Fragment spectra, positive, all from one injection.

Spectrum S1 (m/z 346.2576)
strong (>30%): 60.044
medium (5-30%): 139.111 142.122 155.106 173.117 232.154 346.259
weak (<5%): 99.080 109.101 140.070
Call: Tentative composition C18H36NO5+. Another ion of the same compound would help confirm this. Observed at 4.1 min.
Peaks: m/z 60.044 C2H6NO+; m/z 99.080 C6H11O+; m/z 109.101 C8H13+; m/z 139.111 C9H15O+; m/z 142.122 C8H16NO+; m/z 155.106 C9H15O2+; m/z 173.117 C9H17O3+; m/z 232.154 C11H22NO4+; m/z 346.259 C18H36NO5+ precursor

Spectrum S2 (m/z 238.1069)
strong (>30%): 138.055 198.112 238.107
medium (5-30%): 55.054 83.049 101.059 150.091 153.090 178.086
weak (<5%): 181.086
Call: Ion C12H16NO4+, likely [M]+ of C12H16NO4; structure open. Observed at 4.1 min.
Possible structures for C12H16NO4 [M]+ (probability): COC(=O)c1ccc[n+](CCCCC(=O)O)c1 (in silico), p=0.12; something else, p=0.88
Peaks: m/z 55.054 C4H7+; m/z 83.049 C5H7O+; m/z 101.059 C5H9O2+; m/z 138.055 C7H8NO2+; m/z 150.091 C9H12NO+; m/z 153.090 C9H13O2+; m/z 178.086 C10H12NO2+; m/z 181.086 C10H13O3+; m/z 238.107 C12H16NO4+ precursor

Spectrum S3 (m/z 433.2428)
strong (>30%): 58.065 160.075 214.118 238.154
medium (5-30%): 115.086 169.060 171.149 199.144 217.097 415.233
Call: Tentatively CC(C)CC1NC(=O)C(C)N(C)C(=O)CNC(=O)C(C(O)c2ccccc2)N(C)C1=O or a related isomer (C22H32N4O5, [M+H]+). Likely class: Carboxylic acids and derivatives. Observed at 4.1 min.
Possible structures for C22H32N4O5 [M+H]+ (probability): CC(C)CC1NC(=O)C(C)N(C)C(=O)CNC(=O)C(C(O)c2ccccc2)N(C)C1=O, p=0.66; something else, p=0.34
Peaks: m/z 58.065 C3H8N+; m/z 115.086 C5H11N2O+; m/z 160.075 C10H10NO+; m/z 169.060 C7H9N2O3+; m/z 171.149 C9H19N2O+; m/z 199.144 C10H19N2O2+; m/z 214.118 C9H16N3O3+; m/z 217.097 C12H13N2O2+; m/z 238.154 C12H20N3O2+; m/z 415.233 C22H31N4O4+

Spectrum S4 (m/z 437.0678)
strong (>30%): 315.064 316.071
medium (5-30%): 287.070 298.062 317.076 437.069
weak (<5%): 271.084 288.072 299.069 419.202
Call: No annotation. Observed at 4.1 min.

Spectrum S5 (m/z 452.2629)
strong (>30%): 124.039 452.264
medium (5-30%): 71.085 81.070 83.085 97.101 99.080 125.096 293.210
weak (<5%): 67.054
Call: Ranked ion formulas (unconfirmed): C24H38NO7+ (93% of fragment height). Under C24H38NO7+: fragments: 293.210 C18H29O3+, 125.096 C8H13O+, 99.080 C6H11O+, 97.101 C7H13+, 83.085 C6H11+, 81.070 C6H9+, 71.085 C5H11+, 67.054 C5H7+. Observed at 4.1 min.

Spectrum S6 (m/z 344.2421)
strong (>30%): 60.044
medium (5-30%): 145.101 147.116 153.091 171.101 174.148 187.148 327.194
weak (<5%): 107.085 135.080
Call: Tentative composition C18H34NO5+. Observed at 4.1 min.
Possible structures for C18H30O5 [M+NH4]+ (probability): CC1C(O)C=C2CCCCC2C1CCC(O)CC(O)CC(=O)O, p=0.21; something else, p=0.79
Peaks: m/z 60.044 C2H6NO+; m/z 135.080 C9H11O+; m/z 145.101 C11H13+; m/z 147.116 C11H15+; m/z 153.091 C9H13O2+; m/z 171.101 C9H15O3+; m/z 174.148 C9H20NO2+; m/z 187.148 C14H19+

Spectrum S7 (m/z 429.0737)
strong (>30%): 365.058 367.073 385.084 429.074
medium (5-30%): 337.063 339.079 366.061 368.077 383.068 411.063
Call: Ion C20H17N2O7S+, likely [M+H]+ of C20H16N2O7S; structure open. Observed at 4.1 min.
Peaks: m/z 337.063 C18H13N2O3S+; m/z 339.079 C18H15N2O3S+; m/z 365.058 C19H13N2O4S+; m/z 367.073 C19H15N2O4S+; m/z 383.068 C19H15N2O5S+; m/z 385.084 C19H17N2O5S+; m/z 411.063 C20H15N2O6S+; m/z 429.074 C20H17N2O7S+ precursor

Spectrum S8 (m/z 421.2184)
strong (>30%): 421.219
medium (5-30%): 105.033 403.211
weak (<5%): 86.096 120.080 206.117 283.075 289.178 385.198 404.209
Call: The ion is C21H34NaO7+. This scan alone may not settle the call. Observed at 4.1 min.

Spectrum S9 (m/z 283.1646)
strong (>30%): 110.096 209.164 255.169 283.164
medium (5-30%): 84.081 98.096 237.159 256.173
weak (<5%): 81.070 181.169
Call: Ion C14H23N2O4+, likely [M+H]+ of C14H22N2O4; structure open. Likely class: Carboxylic acids and derivatives. Observed at 4.1 min.
Peaks: m/z 81.070 C6H9+; m/z 84.081 C5H10N+; m/z 98.096 C6H12N+; m/z 110.096 C7H12N+; m/z 181.169 C11H21N2+; m/z 209.164 C12H21N2O+; m/z 237.159 C13H21N2O2+; m/z 255.169 C13H23N2O3+; m/z 283.164 C14H23N2O4+ precursor

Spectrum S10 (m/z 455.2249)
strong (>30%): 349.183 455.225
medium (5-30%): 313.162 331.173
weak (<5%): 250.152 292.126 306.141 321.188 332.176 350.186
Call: Tentatively CC(C)CC1NC(=O)C(C)N(C)C(=O)CNC(=O)C(C(O)c2ccccc2)N(C)C1=O or a related isomer (C22H32N4O5, [M+Na]+). Observed at 4.2 min.
Possible structures for C22H32N4O5 [M+Na]+ (probability): CC(C)CC1NC(=O)C(C)N(C)C(=O)CNC(=O)C(C(O)c2ccccc2)N(C)C1=O, p=0.52; something else, p=0.48
Peaks: m/z 306.141 C13H21N3NaO4+; m/z 313.162 C15H22N4NaO2+; m/z 321.188 C14H26N4NaO3+; m/z 331.173 C15H24N4NaO3+; m/z 349.183 C15H26N4NaO4+; m/z 455.225 C22H32N4NaO5+ precursor

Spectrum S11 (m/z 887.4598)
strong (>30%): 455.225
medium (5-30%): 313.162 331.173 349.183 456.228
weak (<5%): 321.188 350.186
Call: Ion C44H64N8NaO10+, likely [2M+Na]+ of C22H32N4O5; structure open. Another ion of the same compound would help confirm this. Observed at 4.2 min.

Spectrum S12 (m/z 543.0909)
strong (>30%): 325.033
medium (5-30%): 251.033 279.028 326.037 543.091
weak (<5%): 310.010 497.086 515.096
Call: Ranked ion formulas (unconfirmed): C21H23N2O13S+ (100% of fragment height). Observed at 4.2 min.

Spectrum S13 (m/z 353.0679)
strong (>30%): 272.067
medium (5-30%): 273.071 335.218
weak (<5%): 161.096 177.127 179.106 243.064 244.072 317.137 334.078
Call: Ranked ion formulas (unconfirmed): C16H17O7S+ (71% of fragment height). If right, neutral C16H16O7S, [M+H]+. Observed at 4.2 min.

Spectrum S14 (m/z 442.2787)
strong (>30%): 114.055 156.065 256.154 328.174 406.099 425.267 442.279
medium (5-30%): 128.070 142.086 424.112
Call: Tentative composition C23H40NO7+. Observed at 4.2 min.
Peaks: m/z 114.055 C5H8NO2+; m/z 128.070 C6H10NO2+; m/z 142.086 C7H12NO2+; m/z 156.065 C7H10NO3+; m/z 256.154 C13H22NO4+; m/z 328.174 C16H26NO6+; m/z 442.279 C23H40NO7+ precursor

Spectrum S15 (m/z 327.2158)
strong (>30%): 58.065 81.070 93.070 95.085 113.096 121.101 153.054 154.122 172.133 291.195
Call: Mass differences fit 2 H2O to 291.195. Low-mass fragments fit 154.122 C9H16NO+, 153.054 C8H9O3+, 113.096 C7H13O+, 95.085 C7H11+, 93.070 C7H9+, 81.070 C6H9+, 58.065 C3H8N+. Observed at 4.2 min.

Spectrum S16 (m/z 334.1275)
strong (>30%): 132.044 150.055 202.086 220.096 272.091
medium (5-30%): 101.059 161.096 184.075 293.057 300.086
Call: Ion C17H20NO6+, likely [M+H]+ of C17H19NO6; structure open. Observed at 4.2 min.
Peaks: m/z 101.059 C5H9O2+; m/z 132.044 C8H6NO+; m/z 150.055 C8H8NO2+; m/z 161.096 C11H13O+; m/z 184.075 C12H10NO+; m/z 202.086 C12H12NO2+; m/z 220.096 C12H14NO3+; m/z 272.091 C15H14NO4+; m/z 300.086 C16H14NO5+

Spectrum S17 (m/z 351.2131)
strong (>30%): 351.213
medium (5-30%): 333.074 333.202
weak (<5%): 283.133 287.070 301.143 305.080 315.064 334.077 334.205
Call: Ion C18H32NaO5+, likely [M+Na]+ of C18H32O5; structure open. Observed at 4.2 min.

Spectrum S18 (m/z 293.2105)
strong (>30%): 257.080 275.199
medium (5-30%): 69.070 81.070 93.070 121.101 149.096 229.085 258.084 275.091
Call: The ion is C18H29O3+. Observed at 4.2 min.
Peaks: m/z 69.070 C5H9+; m/z 81.070 C6H9+; m/z 93.070 C7H9+; m/z 149.096 C10H13O+; m/z 275.199 C18H27O2+

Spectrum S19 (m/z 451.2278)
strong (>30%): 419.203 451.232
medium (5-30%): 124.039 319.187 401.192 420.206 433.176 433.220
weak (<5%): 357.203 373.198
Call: Mass differences fit CH4O to 419.203. Low-mass fragments fit 124.039 C6H6NO2+. Observed at 4.3 min.

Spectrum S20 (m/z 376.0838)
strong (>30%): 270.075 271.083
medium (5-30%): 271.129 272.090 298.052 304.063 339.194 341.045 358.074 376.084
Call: Tentative composition C18H18NO6S+. Observed at 4.3 min.
Peaks: m/z 270.075 C15H12NO4+; m/z 271.083 C15H13NO4+•; m/z 298.052 C16H12NO3S+; m/z 304.063 C15H14NO4S+; m/z 358.074 C18H16NO5S+; m/z 376.084 C18H18NO6S+ precursor

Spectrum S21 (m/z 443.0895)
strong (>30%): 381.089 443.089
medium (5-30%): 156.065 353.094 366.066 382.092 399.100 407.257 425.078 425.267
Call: Ion C21H19N2O7S+, likely [M+H]+ of C21H18N2O7S; structure open. Observed at 4.3 min.
Peaks: m/z 156.065 C7H10NO3+; m/z 353.094 C19H17N2O3S+; m/z 366.066 C19H14N2O4S+•; m/z 381.089 C20H17N2O4S+; m/z 399.100 C20H19N2O5S+; m/z 425.078 C21H17N2O6S+; m/z 443.089 C21H19N2O7S+ precursor

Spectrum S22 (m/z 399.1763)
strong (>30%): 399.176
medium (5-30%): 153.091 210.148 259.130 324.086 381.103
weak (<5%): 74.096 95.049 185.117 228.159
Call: Tentative composition C21H28NaO6+. Observed at 4.3 min.

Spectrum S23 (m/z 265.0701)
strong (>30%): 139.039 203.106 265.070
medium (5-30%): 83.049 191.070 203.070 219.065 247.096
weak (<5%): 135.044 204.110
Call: Ion C13H13O6+, likely [M+H]+ of C13H12O6; structure open. Observed at 4.3 min.
Peaks: m/z 83.049 C5H7O+; m/z 135.044 C8H7O2+; m/z 139.039 C7H7O3+; m/z 191.070 C11H11O3+; m/z 203.070 C12H11O3+; m/z 219.065 C12H11O4+; m/z 265.070 C13H13O6+ precursor

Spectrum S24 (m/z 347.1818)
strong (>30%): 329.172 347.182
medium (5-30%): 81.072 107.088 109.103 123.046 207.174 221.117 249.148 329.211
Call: The ion is C18H28NaO5+. Another ion of the same compound would help confirm this. Observed at 4.3 min.

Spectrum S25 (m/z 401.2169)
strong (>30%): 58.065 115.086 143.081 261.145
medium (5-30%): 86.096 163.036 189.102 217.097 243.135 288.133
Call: Ion C21H29N4O4+, likely [M+H]+ of C21H28N4O4; structure open. This scan alone may not settle the call. Observed at 4.3 min.
Possible structures for C21H28N4O4 [M+H]+ (probability): CC(C)CC1NC(=O)C(C)N(C)C(=O)CNC(=O)C(=Cc2ccccc2)NC1=O, p=0.20; something else, p=0.80
Peaks: m/z 58.065 C3H8N+; m/z 86.096 C5H12N+; m/z 115.086 C5H11N2O+; m/z 143.081 C6H11N2O2+; m/z 189.102 C11H13N2O+; m/z 217.097 C12H13N2O2+; m/z 261.145 C14H19N3O2+•; m/z 288.133 C15H18N3O3+

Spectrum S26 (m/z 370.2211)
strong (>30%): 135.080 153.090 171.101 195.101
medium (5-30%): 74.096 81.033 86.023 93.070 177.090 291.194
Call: Tentative composition C19H32NO6+. Observed at 4.3 min.
Peaks: m/z 74.096 C4H12N+; m/z 81.033 C5H5O+; m/z 86.023 C3H4NO2+; m/z 93.070 C7H9+; m/z 135.080 C9H11O+; m/z 153.090 C9H13O2+; m/z 171.101 C9H15O3+; m/z 177.090 C11H13O2+; m/z 195.101 C11H15O3+; m/z 291.194 C18H27O3+

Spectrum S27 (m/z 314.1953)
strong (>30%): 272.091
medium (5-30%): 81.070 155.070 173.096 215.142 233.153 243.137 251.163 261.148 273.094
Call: Ion C16H28NO5+, likely [M+NH4]+ of C16H24O5; structure open. Much of the strong signal is not assigned to this ion. Observed at 4.3 min.

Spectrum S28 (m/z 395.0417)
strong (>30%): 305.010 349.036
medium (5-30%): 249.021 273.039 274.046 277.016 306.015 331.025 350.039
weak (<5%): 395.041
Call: Mass differences fit CH2O2 to 349.036. Ranked ion formulas (unconfirmed): C16H10F3N4O3S+ (98% of fragment height). Under C16H10F3N4O3S+: fragment formulas: 349.036 C15H8F3N4OS+, 331.025 C15H6F3N4S+, 305.010 C13H4F3N4S+, 274.046 C15H7F3NO+. Observed at 4.3 min.

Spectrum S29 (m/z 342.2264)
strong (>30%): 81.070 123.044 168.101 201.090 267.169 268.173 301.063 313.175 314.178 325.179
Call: The ion is C18H32NO5+. This scan alone may not settle the call. Observed at 4.3 min.
Peaks: m/z 81.070 C6H9+; m/z 123.044 C7H7O2+; m/z 168.101 C9H14NO2+

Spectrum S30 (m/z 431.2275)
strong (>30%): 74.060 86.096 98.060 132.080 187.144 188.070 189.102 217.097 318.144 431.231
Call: Tentatively CC(C)CC1NC(=O)C(CO)N(C)C(=O)CNC(=O)C(=Cc2ccccc2)N(C)C1=O or a related isomer (C22H30N4O5, [M+H]+). Likely class: Carboxylic acids and derivatives. Observed at 4.3 min.
Possible structures for C22H30N4O5 [M+H]+ (probability): CC(C)CC1NC(=O)C(CO)N(C)C(=O)CNC(=O)C(=Cc2ccccc2)N(C)C1=O, p=0.38; CCC(C)C1NC(=O)C(CO)N(C)C(=O)CNC(=O)C(=Cc2ccccc2)N(C)C1=O (in silico), p=0.03; something else, p=0.59
Peaks: m/z 74.060 C3H8NO+; m/z 86.096 C5H12N+; m/z 98.060 C5H8NO+; m/z 132.080 C9H10N+; m/z 187.144 C9H19N2O2+; m/z 188.070 C11H10NO2+; m/z 189.102 C11H13N2O+; m/z 217.097 C12H13N2O2+; m/z 318.144 C16H20N3O4+; m/z 431.231 C22H31N4O5+ precursor

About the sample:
Sample origin: Alternaria
Acquired on: Q Exactive
Preparation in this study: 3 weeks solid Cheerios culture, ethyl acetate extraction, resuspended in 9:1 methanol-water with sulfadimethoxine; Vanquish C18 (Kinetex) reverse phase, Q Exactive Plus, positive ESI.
Extract: ethyl acetate
Method: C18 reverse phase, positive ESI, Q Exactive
Time: 3 weeks
Material: fungal culture extract
Dataset: Chemical and Genetic Fungal Diversity
Tags: LCMS, ALTERNARIA
